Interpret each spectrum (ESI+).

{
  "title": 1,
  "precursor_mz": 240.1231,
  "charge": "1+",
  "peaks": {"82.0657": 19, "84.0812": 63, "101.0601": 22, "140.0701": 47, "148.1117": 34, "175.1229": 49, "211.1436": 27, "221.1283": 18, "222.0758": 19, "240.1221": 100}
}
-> C12H18NO4+; most likely C12H17NO4 as [M+H]+. No structure assigned. Retention 1.0 min.
Annotated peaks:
- 240.1221: C12H18NO4+ (precursor)
- 148.1117: C10H14N+ (loss of C2H4O4)
- 140.0701: C7H10NO2+
- 101.0601: C5H9O2+
- 84.0812: C5H10N+
- 82.0657: C5H8N+

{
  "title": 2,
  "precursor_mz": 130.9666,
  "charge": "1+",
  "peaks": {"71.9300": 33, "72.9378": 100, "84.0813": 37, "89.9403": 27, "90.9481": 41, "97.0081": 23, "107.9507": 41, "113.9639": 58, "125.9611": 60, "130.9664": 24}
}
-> Reads as inorganic or metal-containing ion. Retention 1.2 min.

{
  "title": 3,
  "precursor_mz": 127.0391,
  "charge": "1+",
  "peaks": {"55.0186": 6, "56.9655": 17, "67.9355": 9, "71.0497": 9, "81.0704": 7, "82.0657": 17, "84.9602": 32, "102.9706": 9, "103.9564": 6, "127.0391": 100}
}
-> By mass alone: 71.0497 C4H7O+. Retention 1.2 min.

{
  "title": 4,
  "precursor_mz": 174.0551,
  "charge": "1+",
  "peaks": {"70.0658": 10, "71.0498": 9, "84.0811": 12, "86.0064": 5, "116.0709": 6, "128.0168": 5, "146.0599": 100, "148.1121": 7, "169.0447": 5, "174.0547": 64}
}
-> Ion formula C10H8NO2+; adduct and structure open. This scan alone may not settle the call. Retention 1.2 min.
Annotated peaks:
- 174.0547: C10H8NO2+ (precursor)
- 146.0599: C9H8NO+ (loss of CO)
Ranked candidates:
- N-Phenylmaleimide, O=C1C=CC(=O)N1c1ccccc1 as [M+H]+ (0.08)
- (2-oxo-2,3-dihydro-1H-indol-3-yl)acetic acid, O=C(O)CC1C(O)=Nc2ccccc21 as [M+H-H2O]+ (0.05)
- none of these (0.87)

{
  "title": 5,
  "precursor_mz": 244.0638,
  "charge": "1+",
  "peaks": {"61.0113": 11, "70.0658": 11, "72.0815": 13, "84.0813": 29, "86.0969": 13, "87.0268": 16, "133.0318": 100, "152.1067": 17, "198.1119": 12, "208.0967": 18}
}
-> Tentative formulas, best first: C10H14NO4S+, score 0.56. The first would be C10H13NO4S as [M+H]+. If C10H14NO4S+: fragment formulas: 152.1067 C9H14NO+, 133.0318 C5H9O2S+, 87.0268 C4H7S+, 84.0813 C5H10N+, 72.0815 C4H10N+, 70.0658 C4H8N+, 61.0113 C2H5S+. Retention 0.8 min.

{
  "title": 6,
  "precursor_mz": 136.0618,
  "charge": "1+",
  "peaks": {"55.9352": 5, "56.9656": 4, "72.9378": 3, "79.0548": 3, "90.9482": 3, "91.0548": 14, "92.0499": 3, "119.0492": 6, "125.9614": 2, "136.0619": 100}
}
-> Ion formula probably C5H6N5+. This scan alone may not settle the call. Retention 0.9 min.

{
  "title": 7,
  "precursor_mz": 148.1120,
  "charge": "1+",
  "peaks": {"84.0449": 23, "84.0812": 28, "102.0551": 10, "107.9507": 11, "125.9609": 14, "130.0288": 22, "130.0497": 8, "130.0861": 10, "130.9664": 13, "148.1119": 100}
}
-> Ion formula probably C10H14N+. Possibly formed in the source. Retention 1.0 min.

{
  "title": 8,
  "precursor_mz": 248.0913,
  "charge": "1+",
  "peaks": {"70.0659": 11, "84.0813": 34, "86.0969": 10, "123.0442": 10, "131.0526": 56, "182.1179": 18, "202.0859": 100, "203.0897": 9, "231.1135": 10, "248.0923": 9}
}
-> C13H14NO4+; most likely C13H13NO4 as [M+H]+. No structure assigned. Likely class: Carboxylic acids and derivatives. Retention 1.0 min.
Annotated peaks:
- 248.0923: C13H14NO4+ (precursor)
- 202.0859: C12H12NO2+ (loss of CH2O2)
- 123.0442: C7H7O2+
- 84.0813: C5H10N+
- 70.0659: C4H8N+
Ranked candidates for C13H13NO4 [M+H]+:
- 2-(but-2-ynoylamino)-3-(4-hydroxyphenyl)propanoic acid, CC#CC(=O)NC(Cc1ccc(O)cc1)C(=O)O (0.45)
- none of these (0.55)

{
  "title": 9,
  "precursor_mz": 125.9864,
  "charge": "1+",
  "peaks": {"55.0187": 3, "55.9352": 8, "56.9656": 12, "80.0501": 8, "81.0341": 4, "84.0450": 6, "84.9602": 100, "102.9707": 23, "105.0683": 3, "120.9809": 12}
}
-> Probably not a sample metabolite as such: calcium adduct ion, CaC3H4NO2+. Retention 1.0 min.

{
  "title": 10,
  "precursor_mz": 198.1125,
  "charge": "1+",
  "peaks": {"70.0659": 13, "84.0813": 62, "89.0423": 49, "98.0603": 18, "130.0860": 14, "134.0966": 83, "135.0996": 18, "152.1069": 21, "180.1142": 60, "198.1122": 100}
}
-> Ion formula probably C10H16NO3+. Retention 1.0 min.
Annotated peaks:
- 198.1122: C10H16NO3+ (precursor)
- 152.1069: C9H14NO+ (loss of CH2O2)
- 134.0966: C9H12N+ (loss of CH2O2 + H2O)
- 130.0860: C6H12NO2+ (loss of C4H4O)
- 98.0603: C5H8NO+
- 84.0813: C5H10N+
- 70.0659: C4H8N+

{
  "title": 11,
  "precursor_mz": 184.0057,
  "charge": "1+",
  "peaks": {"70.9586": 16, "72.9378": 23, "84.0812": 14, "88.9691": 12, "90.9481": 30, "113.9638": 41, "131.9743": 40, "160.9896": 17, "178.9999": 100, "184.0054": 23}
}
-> Reads as inorganic or metal-containing ion. Retention 1.1 min.

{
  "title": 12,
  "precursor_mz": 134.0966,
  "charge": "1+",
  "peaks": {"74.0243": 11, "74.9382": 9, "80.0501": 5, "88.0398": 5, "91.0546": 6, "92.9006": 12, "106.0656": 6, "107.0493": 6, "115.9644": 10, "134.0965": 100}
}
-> Ion formula probably C9H12N+. The call may need more than this one scan. Retention 1.1 min.

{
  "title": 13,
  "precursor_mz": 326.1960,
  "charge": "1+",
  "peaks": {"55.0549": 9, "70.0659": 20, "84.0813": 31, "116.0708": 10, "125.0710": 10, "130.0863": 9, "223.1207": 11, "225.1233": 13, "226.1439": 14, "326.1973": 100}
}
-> Ion formula probably C17H28NO5+. The call may need more than this one scan. Retention 1.0 min.
Annotated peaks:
- 326.1973: C17H28NO5+ (precursor)
- 226.1439: C12H20NO3+
- 223.1207: C12H17NO3+•
- 130.0863: C6H12NO2+
- 116.0708: C5H10NO2+
- 84.0813: C5H10N+
- 70.0659: C4H8N+
- 55.0549: C4H7+

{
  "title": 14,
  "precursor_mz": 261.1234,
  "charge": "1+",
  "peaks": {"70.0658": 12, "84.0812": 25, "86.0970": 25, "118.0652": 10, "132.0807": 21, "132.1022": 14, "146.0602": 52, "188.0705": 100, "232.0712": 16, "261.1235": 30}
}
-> Tentatively 3-(1H-indol-3-yl)-2-(2-oxopropylamino)propanoic acid, CC(=O)CNC(Cc1c[nH]c2ccccc12)C(=O)O or a related isomer (C14H16N2O3, [M+H]+). Retention 1.2 min.
Annotated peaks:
- 261.1235: C14H17N2O3+ (precursor)
- 188.0705: C11H10NO2+ (loss of C3H7NO)
- 146.0602: C9H8NO+
- 132.0807: C9H10N+
- 118.0652: C8H8N+
- 86.0970: C5H12N+
- 84.0812: C5H10N+
- 70.0658: C4H8N+
Ranked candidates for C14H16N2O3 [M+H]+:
- 3-(1H-indol-3-yl)-2-(2-oxopropylamino)propanoic acid, CC(=O)CNC(Cc1c[nH]c2ccccc12)C(=O)O (0.28)
- CC(C=O)NC(Cc1c[nH]c2ccccc12)C(=O)O (0.06)
- none of these (0.66)

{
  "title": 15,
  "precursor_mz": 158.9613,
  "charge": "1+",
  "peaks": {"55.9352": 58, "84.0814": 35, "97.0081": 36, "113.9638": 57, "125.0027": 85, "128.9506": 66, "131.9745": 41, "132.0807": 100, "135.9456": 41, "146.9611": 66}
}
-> Probably not a sample metabolite as such: iron adduct ion, FeC3H5NO3+. Retention 0.8 min.

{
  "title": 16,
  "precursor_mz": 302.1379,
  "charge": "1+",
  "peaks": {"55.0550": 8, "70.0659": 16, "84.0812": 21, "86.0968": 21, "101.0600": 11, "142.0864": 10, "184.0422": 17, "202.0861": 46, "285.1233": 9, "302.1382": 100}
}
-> Ion formula probably C17H20NO4+. The call may need more than this one scan. Retention 0.9 min.
Annotated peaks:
- 302.1382: C17H20NO4+ (precursor)
- 202.0861: C12H12NO2+
- 142.0864: C7H12NO2+
- 101.0600: C5H9O2+
- 86.0968: C5H12N+
- 84.0812: C5H10N+
- 70.0659: C4H8N+
- 55.0550: C4H7+

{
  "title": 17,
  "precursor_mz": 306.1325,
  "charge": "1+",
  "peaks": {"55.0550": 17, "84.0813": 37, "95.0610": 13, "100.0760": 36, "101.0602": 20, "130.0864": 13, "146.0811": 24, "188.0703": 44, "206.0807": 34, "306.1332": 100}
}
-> Ion formula probably C16H20NO5+. Retention 1.1 min.
Annotated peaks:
- 306.1332: C16H20NO5+ (precursor)
- 206.0807: C11H12NO3+
- 188.0703: C11H10NO2+
- 146.0811: C6H12NO3+
- 130.0864: C6H12NO2+
- 101.0602: C5H9O2+
- 100.0760: C5H10NO+
- 84.0813: C5H10N+
- 55.0550: C4H7+

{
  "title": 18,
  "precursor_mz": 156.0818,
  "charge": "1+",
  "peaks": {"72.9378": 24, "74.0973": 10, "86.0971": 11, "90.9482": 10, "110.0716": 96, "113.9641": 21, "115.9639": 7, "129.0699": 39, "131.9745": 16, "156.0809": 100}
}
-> Ion formula probably C11H10N+. Retention 1.3 min.

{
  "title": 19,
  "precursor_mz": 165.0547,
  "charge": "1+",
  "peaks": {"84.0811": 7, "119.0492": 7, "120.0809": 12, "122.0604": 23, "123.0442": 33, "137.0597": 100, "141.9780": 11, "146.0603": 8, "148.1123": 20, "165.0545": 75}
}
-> Neutral losses: CO to 137.0597, C2H2O to 123.0442. Tentative formulas, best first: C9H9O3+, score 0.92. If C9H9O3+: fragments: 137.0597 C8H9O2+, 123.0442 C7H7O2+, 119.0492 C8H7O+. Retention 1.1 min.

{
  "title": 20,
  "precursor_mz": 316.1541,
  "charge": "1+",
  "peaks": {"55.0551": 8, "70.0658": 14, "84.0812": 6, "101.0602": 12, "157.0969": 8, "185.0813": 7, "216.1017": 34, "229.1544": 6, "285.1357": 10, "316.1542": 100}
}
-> Ion formula C18H22NO4+; adduct and structure open. This scan alone may not settle the call. Retention 1.2 min.
Annotated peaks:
- 316.1542: C18H22NO4+ (precursor)
- 285.1357: C17H19NO3+•
- 216.1017: C13H14NO2+
- 185.0813: C9H13O4+
- 101.0602: C5H9O2+
- 84.0812: C5H10N+
- 70.0658: C4H8N+
- 55.0551: C4H7+

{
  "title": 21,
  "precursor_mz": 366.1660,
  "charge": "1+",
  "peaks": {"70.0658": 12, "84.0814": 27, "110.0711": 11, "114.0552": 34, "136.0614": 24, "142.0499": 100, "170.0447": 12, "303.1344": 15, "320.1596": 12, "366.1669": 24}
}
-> By mass alone: 142.0499 C6H8NO3+, 114.0552 C5H8NO2+, 110.0711 C5H8N3+, 84.0814 C5H10N+, 70.0658 C4H8N+. Commonly read as 84.0814 (lysine or pipecolate immonium), though other structures fit. Retention 1.0 min.

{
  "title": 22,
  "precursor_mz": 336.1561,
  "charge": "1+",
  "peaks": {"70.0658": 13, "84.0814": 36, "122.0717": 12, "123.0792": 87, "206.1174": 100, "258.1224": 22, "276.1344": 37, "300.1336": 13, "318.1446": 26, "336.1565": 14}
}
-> Ion formula probably C16H22N3O5+. This scan alone may not settle the call. Retention 1.2 min.
Annotated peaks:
- 336.1565: C16H22N3O5+ (precursor)
- 318.1446: C16H20N3O4+ (loss of H2O)
- 300.1336: C16H18N3O3+ (loss of 2 H2O)
- 276.1344: C14H18N3O3+ (loss of C2H4O2)
- 258.1224: C11H18N2O5+•
- 206.1174: C12H16NO2+
- 123.0792: C6H9N3+•
- 122.0717: C6H8N3+
- 84.0814: C5H10N+
- 70.0658: C4H8N+

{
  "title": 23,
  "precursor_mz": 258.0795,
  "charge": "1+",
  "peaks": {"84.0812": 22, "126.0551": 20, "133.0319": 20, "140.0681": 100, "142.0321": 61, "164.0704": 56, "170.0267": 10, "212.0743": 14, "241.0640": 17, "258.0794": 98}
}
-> C11H16NO4S+; most likely C11H15NO4S as [M+H]+. No structure assigned. Likely class: Carboxylic acids and derivatives. This scan alone may not settle the call. Retention 1.2 min.
Annotated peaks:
- 258.0794: C11H16NO4S+ (precursor)
- 212.0743: C10H14NO2S+ (loss of CH2O2)
- 170.0267: C7H8NO2S+ (loss of C4H8O2)
- 164.0704: C9H10NO2+ (loss of C2H6O2S)
- 142.0321: C6H8NOS+
- 133.0319: C5H9O2S+
- 126.0551: C6H8NO2+
- 84.0812: C5H10N+

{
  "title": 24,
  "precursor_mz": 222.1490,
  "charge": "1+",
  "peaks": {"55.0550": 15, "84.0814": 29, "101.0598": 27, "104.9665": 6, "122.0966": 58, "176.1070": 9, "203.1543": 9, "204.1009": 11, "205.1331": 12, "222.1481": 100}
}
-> Ion formula probably C13H20NO2+. Retention 1.0 min.
Annotated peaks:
- 222.1481: C13H20NO2+ (precursor)
- 176.1070: C11H14NO+ (loss of C2H6O)
- 122.0966: C8H12N+
- 101.0598: C5H9O2+
- 84.0814: C5H10N+
- 55.0550: C4H7+

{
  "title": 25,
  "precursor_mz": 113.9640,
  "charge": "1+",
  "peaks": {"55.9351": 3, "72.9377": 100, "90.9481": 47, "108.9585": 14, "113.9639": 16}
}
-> Probably not a sample metabolite as such: iron adduct ion, FeC2H4NO+. Retention 1.0 min.

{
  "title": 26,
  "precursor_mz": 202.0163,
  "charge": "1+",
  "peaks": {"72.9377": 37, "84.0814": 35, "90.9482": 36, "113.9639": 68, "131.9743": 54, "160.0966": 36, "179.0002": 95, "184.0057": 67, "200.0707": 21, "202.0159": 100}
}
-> Probably not a sample metabolite as such: iron adduct ion, FeC6H12NO3+. Retention 1.1 min.

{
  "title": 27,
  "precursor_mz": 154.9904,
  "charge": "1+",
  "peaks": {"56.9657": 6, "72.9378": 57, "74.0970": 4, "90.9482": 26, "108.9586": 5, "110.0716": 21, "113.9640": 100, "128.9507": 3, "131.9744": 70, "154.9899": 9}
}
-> Reads as inorganic or metal-containing ion. Retention 1.3 min.

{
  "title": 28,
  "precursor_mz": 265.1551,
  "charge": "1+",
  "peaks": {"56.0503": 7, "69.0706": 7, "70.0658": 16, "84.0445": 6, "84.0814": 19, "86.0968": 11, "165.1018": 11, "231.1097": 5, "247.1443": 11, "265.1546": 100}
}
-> Ion formula probably C14H21N2O3+. This scan alone may not settle the call. Retention 1.1 min.
Annotated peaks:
- 265.1546: C14H21N2O3+ (precursor)
- 247.1443: C14H19N2O2+ (loss of H2O)
- 165.1018: C9H13N2O+
- 86.0968: C5H12N+
- 84.0814: C5H10N+
- 84.0445: C4H6NO+
- 70.0658: C4H8N+
- 69.0706: C5H9+
- 56.0503: C3H6N+

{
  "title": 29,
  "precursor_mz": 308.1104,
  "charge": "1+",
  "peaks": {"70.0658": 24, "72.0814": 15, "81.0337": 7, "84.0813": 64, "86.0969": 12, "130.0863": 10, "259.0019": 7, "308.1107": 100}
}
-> Ion formula probably C13H19NNaO6+. This ion alone may not settle the call. Retention 1.0 min.
Annotated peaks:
- 308.1107: C13H19NNaO6+ (precursor)
- 130.0863: C6H12NO2+
- 86.0969: C5H12N+
- 84.0813: C5H10N+
- 81.0337: C5H5O+
- 72.0814: C4H10N+
- 70.0658: C4H8N+

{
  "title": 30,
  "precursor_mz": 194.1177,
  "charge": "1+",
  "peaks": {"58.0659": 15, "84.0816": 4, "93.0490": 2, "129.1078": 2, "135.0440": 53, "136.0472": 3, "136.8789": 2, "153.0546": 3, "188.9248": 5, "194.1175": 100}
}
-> C11H16NO2+; most likely C11H16NO2 as [M]+. No structure assigned. Retention 1.3 min.
Annotated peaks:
- 194.1175: C11H16NO2+ (precursor)
- 135.0440: C8H7O2+ (loss of C3H9N)
- 84.0816: C5H10N+
- 58.0659: C3H8N+
Ranked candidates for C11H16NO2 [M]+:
- (4-carboxyphenyl)methyl-trimethylazanium, C[N+](C)(C)Cc1ccc(C(=O)O)cc1 (0.48)
- (3-carboxyphenyl)methyl-trimethylazanium, C[N+](C)(C)Cc1cccc(C(=O)O)c1 (0.03)
- none of these (0.49)

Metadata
Sample origin: Rattus norvegicus
Acquired on: Q Exactive
Sample metadata: extract: methanol-water methanol-water (1:1); latitude and longitude as deposited: 42.06 N, 87.67 W; strain: Sprague Dawley; material: feces; time: time point 1; method: C18 reverse phase, positive mode, Q Exactive; treatment: prebiotic diet (GOS and polydextrose)
Data set: ONR Primary - Stool and Plasma
